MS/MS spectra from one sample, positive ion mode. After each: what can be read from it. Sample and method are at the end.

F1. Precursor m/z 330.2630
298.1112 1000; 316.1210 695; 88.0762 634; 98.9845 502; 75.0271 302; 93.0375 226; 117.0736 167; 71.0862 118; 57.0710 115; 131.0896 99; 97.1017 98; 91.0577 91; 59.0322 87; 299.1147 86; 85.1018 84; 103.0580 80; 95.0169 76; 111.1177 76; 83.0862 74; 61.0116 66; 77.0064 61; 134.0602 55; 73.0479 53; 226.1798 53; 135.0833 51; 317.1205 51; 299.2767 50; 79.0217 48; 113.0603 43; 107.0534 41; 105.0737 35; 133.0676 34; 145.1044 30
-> Tentative composition C18H36NO4+. Some main peaks are unassigned, so the spectrum may be mixed. The spectrum may be mixed. Elutes at 775 s. CE 30.

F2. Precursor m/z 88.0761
88.0763 1000 = C4H10NO+ (precursor); 70.0657 259 = C4H8N+; 72.9987 24; 56.0502 16 = C3H6N+; 69.0707 14; 60.0818 11 = C3H10N+
-> Composition C4H10NO+; not identified further. Estimated probability 0.92. Elutes at 774 s. CE 30.
Ranked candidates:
- 28% Diethanolamine, OCCNCCO as [M+H-H2O]+
- 5% 1,2-dimethylaziridin-2-ol, CN1CC1(C)O as [M+H]+
- 4% 2-(1-Aziridinyl)ethanol, OCCN1CC1 as [M+H]+
- 63% not listed

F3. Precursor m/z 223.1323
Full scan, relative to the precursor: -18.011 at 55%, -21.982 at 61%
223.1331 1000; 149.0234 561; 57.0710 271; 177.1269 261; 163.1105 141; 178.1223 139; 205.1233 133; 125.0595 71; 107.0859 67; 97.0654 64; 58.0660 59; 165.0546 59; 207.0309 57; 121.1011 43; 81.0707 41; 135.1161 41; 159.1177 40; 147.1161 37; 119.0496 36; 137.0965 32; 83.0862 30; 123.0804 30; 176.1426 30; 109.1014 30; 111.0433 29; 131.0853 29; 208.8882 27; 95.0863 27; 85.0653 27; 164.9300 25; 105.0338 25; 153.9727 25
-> C13H19O3+; most likely C13H18O3 as [M+H]+. No structure assigned. Elutes at 774 s. CE 30.

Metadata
Organism or sample type: Homo sapiens
Acquired on: Agilent 6545 QTOF
Preparation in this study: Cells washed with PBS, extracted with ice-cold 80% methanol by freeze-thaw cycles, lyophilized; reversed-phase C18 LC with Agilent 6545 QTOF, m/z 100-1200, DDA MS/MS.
Strain: MDA-MB-231
Material: breast cancer cells
Extract: 80% methanol
Genotype: KDM2B knockdown (shKDM2B)
This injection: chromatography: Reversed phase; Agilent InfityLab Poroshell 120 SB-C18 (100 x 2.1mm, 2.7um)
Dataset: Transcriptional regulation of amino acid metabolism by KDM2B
